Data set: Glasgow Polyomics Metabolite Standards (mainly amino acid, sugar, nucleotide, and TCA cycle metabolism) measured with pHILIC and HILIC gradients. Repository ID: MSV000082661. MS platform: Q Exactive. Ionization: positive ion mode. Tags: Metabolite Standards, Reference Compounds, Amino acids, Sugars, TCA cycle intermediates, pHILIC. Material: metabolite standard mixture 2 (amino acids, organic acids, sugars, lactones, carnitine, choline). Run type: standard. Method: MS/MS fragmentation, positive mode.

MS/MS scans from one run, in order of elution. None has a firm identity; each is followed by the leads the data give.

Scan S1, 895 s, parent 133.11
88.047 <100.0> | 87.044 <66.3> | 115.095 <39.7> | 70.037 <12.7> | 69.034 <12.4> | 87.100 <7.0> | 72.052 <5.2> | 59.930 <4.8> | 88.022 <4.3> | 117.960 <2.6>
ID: Formula: undetermined. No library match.

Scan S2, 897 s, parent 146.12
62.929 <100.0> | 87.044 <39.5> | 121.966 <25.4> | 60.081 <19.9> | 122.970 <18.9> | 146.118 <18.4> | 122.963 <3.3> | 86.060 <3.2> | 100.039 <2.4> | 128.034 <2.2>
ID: Formula: undetermined. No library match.

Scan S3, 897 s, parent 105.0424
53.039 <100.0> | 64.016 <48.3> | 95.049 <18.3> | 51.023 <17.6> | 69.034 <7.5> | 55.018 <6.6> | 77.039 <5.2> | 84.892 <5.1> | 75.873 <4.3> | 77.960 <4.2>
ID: Fragments with one fitting formula: 53.039 C4H5+, 51.023 C4H3+. Formula: undetermined. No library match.
